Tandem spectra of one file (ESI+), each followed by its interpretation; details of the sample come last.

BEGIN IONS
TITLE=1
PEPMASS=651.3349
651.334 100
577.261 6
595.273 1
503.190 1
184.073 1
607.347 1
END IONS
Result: Neutral losses: C4H8 to 595.273. Ion formula probably C32H52NaO12+. RT = 4.5 min Collision energy 23.

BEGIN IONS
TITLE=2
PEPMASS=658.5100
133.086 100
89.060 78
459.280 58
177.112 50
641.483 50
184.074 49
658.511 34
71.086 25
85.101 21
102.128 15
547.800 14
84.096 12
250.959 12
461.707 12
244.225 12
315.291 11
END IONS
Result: Neutral losses: NH3 to 641.483. No formula scored well. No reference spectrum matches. RT = 4.5 min Collision energy 23.

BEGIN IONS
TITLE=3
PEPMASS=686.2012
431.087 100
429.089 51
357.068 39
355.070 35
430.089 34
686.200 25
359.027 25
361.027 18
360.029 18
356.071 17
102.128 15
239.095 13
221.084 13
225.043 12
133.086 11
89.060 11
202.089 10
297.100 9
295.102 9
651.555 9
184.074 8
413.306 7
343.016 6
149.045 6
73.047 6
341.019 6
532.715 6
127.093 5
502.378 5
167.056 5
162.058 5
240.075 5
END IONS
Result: No formula scored well. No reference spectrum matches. RT = 5.2 min Collision energy 23.

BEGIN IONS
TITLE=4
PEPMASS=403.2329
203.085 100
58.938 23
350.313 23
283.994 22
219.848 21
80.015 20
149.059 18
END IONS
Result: Ion formula probably C20H35O8+. May be an in-source fragment. RT = 4.7 min Collision energy 23.

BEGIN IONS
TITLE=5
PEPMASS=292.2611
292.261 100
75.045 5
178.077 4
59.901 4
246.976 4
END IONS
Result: Ion formula probably C17H35NNaO+. This ion alone may not settle the call. RT = 5.2 min Collision energy 23.

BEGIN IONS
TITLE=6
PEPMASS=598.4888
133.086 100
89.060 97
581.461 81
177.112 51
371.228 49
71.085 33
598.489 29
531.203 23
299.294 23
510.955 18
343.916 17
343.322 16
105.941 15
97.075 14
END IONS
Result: Neutral losses: NH3 to 581.461. [M+NH4]+ of C31H64O9; a weak lead is CCCCCCCCCCCCCCCOCCOCCOCCOCCOCCOCCOCCOCCO or something close to it. Likely class: Organooxygen compounds. RT = 5.3 min Collision energy 23.
Ranked candidates for C31H64O9 [M+NH4]+: CCCCCCCCCCCCCCCOCCOCCOCCOCCOCCOCCOCCOCCO, p=37% | CC(C)CCCC(C)CCCC(C)CCOCCOCCOCCOCCOCCOCCOCCOCCO, p=3% | none of these, p=60%

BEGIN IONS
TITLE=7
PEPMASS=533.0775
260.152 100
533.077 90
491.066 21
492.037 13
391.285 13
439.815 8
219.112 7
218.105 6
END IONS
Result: Neutral losses: C2H2O to 491.066. Likely C=CCN(CC=C)c1cc(NC(C)=O)c(N=Nc2c(Br)cc([N+](=O)[O-])cc2[N+](=O)[O-])cc1OC (C21H21BrN6O6, [M+H]+). RT = 4.9 min Collision energy 23.
Ranked candidates for C21H21BrN6O6 [M+H]+: C=CCN(CC=C)c1cc(NC(C)=O)c(N=Nc2c(Br)cc([N+](=O)[O-])cc2[N+](=O)[O-])cc1OC, p=70% | none of these, p=30%

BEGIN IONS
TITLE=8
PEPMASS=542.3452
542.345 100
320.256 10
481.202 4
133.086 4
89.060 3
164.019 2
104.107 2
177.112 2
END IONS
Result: Ion formula probably C25H53NO9P+. This ion alone may not settle the call. RT = 4.5 min Collision energy 23.

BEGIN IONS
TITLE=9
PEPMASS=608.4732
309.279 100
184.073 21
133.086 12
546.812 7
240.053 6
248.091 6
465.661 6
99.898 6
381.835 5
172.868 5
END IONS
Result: Tentative formulas, best first: C32H66NO9+ (score 0.52, explains 52%). Top candidate: [M+NH4]+ of C32H62O9. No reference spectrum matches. RT = 5.3 min Collision energy 23.

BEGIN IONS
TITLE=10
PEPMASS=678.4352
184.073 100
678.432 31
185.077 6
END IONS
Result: Ion formula probably C34H65NO10P+. RT = 4.9 min Collision energy 23.

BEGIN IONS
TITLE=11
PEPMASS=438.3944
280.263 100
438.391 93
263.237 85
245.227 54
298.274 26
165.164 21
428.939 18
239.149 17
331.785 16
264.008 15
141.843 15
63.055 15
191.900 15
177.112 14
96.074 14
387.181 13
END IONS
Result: Tentative formulas, best first: C27H52NO3+ (score 0.78, explains 38%). Top candidate: [M+H]+ of C27H51NO3. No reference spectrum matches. RT = 5.2 min Collision energy 23.

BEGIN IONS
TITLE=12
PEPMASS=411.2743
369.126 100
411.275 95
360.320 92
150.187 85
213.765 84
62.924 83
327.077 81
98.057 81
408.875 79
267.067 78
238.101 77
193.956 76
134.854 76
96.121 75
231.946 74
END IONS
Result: Ion formula probably C23H39O6+. This ion alone may not settle the call. Some main peaks are unassigned, so the spectrum may be mixed. RT = 4.9 min Collision energy 23.

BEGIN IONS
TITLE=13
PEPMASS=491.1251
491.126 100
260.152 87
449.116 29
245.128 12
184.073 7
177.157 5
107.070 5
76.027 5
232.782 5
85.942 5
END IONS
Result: [M+H]+ of C21H21ClN6O6; best candidate, uncertain: C=CCN(CC=C)c1cc(NC(C)=O)c(N=Nc2c(Cl)cc([N+](=O)[O-])cc2[N+](=O)[O-])cc1OC. What was isolated is the M+2 isotope of that ion. RT = 4.8 min Collision energy 23.

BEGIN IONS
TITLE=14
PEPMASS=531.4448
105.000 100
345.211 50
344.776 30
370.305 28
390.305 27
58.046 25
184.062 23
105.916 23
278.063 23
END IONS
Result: Ion formula C30H60NO6+; adduct and structure open. What was isolated is the M+1 isotope of that ion. RT = 4.9 min Collision energy 23.

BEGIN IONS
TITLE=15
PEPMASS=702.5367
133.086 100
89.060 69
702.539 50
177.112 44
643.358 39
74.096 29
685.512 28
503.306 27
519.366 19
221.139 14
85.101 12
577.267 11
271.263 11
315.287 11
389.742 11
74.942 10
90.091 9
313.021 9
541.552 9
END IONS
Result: Ion formula probably C35H76NO12+. RT = 4.5 min Collision energy 23.

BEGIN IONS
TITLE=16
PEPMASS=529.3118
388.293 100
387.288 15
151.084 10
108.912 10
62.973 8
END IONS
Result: Neutral losses: C2H8NO4P to 388.293. Ion formula probably C27H47NO7P+. What was isolated is the M+1 isotope of that ion. RT = 4.5 min Collision energy 23.

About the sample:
Species: Homo sapiens
MS platform: Thermo Orbitrap Exploris 240
Study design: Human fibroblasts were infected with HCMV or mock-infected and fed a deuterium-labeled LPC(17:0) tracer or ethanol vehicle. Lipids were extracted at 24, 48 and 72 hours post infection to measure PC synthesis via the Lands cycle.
Material: cultured fibroblast cells
Strain: HFF-hTERT fibroblasts
Treatment: mock infection
Time: 72 hours post infection
Run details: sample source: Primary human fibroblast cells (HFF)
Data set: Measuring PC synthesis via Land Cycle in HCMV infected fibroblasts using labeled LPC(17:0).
